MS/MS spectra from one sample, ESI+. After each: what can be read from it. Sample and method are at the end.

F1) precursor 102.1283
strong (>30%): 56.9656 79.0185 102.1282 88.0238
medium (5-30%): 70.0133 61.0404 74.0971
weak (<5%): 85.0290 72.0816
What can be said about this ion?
Best ion formula, uncertain: C6H16N+. This spectrum alone may not be enough to confirm it. Some main peaks are unassigned, so the spectrum may be mixed. Elutes at 16.9 min.

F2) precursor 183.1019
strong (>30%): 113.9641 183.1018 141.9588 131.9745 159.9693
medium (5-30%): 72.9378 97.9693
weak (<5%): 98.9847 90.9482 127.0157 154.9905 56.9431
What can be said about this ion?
Likely inorganic or metal-containing ion. (p = 0.80). Elutes at 17.0 min.

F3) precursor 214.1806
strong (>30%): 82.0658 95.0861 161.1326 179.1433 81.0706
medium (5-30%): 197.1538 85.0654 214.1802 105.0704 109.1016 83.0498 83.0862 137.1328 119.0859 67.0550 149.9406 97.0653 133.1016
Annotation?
C12H24NO2+; most likely C12H23NO2 as [M+H]+. No structure assigned. (p = 0.71). Elutes at 17.2 min.
Peaks:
  214.1802 C12H24NO2+ precursor
  197.1538 C12H21O2+
  179.1433 C12H19O+
  161.1326 C12H17+
  137.1328 C10H17+
  133.1016 C10H13+
  119.0859 C9H11+
  109.1016 C8H13+
  105.0704 C8H9+
  97.0653 C6H9O+
  95.0861 C7H11+
  85.0654 C5H9O+
  83.0862 C6H11+
  83.0498 C5H7O+
  82.0658 C5H8N+
  81.0706 C6H9+
  67.0550 C5H7+

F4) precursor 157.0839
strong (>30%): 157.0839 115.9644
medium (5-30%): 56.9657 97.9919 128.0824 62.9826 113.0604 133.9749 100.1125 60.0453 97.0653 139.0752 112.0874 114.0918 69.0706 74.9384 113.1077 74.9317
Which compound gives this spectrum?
Low-mass fragments fit 128.0824 C5H10N3O+, 113.0604 C6H9O2+, 112.0874 C5H10N3+. Elutes at 17.3 min.

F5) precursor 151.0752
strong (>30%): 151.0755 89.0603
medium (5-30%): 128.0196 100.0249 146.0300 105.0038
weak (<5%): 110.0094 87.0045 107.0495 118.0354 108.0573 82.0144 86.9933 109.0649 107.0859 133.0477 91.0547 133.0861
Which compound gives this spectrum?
Low-mass fragments fit 107.0495 C7H7O+, 89.0603 C4H9O2+. Possible markers: 89.0603 (polyethylene glycol unit). Elutes at 17.4 min.

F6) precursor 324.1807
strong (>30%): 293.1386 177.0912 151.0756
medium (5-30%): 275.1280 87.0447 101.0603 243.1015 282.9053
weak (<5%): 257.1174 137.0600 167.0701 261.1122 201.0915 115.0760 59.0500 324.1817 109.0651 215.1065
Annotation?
Losses from the precursor: CH5N to 293.1386. Tentative formulas, best first: C17H26NO5+ 0.70. Assuming C17H26NO5+: main product ions: 293.1386 C16H21O5+, 275.1280 C16H19O4+, 257.1174 C16H17O3+, 243.1015 C15H15O3+, 177.0912 C11H13O2+, 151.0756 C9H11O2+, 137.0600 C8H9O2+, 101.0603 C5H9O2+, 87.0447 C4H7O2+. Elutes at 17.5 min.

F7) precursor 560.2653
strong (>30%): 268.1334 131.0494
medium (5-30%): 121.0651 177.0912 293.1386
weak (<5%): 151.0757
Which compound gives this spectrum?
Tentative formulas, best first: C33H38NO7+ 0.83. Top candidate: [M+H]+ of C33H37NO7. Assuming C33H38NO7+: fragment formulas: 293.1386 C16H21O5+, 268.1334 C17H18NO2+, 177.0912 C11H13O2+, 131.0494 C9H7O+, 121.0651 C8H9O+. Elutes at 17.5 min.

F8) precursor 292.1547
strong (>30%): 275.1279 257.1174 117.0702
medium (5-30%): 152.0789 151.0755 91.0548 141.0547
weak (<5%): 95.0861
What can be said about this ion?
Tentatively 6-(2-hydroxy-4-phenylbutyl)-4-methoxypyran-2-one, COc1cc(CC(O)CCc2ccccc2)oc(=O)c1 (C16H18O4, [M+NH4]+). (p = 0.62). Elutes at 17.6 min.
Peaks:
  275.1279 C16H19O4+
  257.1174 C16H17O3+
  151.0755 C9H11O2+
  141.0547 C7H9O3+
  117.0702 C9H9+
  91.0548 C7H7+
Candidates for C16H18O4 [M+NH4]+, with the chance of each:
  6-(2-hydroxy-4-phenylbutyl)-4-methoxypyran-2-one, COc1cc(CC(O)CCc2ccccc2)oc(=O)c1, p=0.62
  something else, p=0.38

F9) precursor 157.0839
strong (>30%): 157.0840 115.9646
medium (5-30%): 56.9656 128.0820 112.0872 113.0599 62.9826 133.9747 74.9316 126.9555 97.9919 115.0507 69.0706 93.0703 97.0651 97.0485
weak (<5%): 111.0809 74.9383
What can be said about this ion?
Low-mass fragments fit 128.0820 C5H10N3O+, 115.0507 C4H7N2O2+, 113.0599 C6H9O2+, 112.0872 C5H10N3+. Elutes at 18.1 min.

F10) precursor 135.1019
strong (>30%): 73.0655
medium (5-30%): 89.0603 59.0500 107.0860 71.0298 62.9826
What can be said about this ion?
[M+H]+ of C6H14O3; a weak lead is 2-(2-Ethoxyethoxy)ethanol, CCOCCOCCO or something close to it. Likely class: Organooxygen compounds. (p = 0.52). Elutes at 18.4 min.
Peaks:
  89.0603 C4H9O2+
  73.0655 C4H9O+
  59.0500 C3H7O+
Candidates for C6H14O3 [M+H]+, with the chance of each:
  2-(2-Ethoxyethoxy)ethanol, CCOCCOCCO, p=0.47
  something else, p=0.53

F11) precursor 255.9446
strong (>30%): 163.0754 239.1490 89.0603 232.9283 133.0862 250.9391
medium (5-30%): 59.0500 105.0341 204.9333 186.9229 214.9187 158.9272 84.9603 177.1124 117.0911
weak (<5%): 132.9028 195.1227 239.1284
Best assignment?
No confident match or formula. Elutes at 18.6 min.

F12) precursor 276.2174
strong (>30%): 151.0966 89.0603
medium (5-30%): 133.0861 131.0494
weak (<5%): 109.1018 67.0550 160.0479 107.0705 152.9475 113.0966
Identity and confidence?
Best ion formula, uncertain: C14H30NO4+. (p = 0.83). Elutes at 19.0 min.
Peaks:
  151.0966 C6H15O4+
  109.1018 C8H13+
  67.0550 C5H7+
Candidates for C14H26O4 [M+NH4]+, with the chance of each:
  2-[2-(2-octa-2,7-dienoxyethoxy)ethoxy]ethanol, C=CCCCC=CCOCCOCCOCCO, p=0.17
  something else, p=0.83

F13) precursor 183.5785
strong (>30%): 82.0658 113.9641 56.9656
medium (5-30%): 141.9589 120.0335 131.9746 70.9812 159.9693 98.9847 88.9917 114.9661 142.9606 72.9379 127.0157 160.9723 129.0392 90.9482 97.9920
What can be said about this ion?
Likely inorganic or metal-containing ion. (p = 0.80). Elutes at 19.1 min.

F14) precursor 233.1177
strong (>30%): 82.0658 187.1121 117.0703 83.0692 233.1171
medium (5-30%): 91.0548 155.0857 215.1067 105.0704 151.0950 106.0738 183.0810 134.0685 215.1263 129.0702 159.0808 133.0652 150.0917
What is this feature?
Composition C14H17O3+; not identified further. Likely class: Kavalactones. (p = 0.97). Elutes at 19.1 min.
Peaks:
  233.1171 C14H17O3+ precursor
  215.1067 C14H15O2+
  187.1121 C13H15O+
  183.0810 C13H11O+
  159.0808 C11H11O+
  155.0857 C12H11+
  133.0652 C9H9O+
  129.0702 C10H9+
  117.0703 C9H9+
  105.0704 C8H9+
  91.0548 C7H7+

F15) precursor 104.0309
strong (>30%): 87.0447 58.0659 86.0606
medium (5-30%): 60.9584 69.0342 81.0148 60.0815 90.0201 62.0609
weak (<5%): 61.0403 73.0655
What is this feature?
Unknown. Elutes at 19.2 min.

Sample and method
Species: Piper methysticum
MS platform: Q Exactive
Study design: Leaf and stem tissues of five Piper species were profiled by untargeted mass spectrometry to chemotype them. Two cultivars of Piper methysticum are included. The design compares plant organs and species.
Material: stem
Strain: Honokane
Project: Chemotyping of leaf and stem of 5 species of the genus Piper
Tags: piper
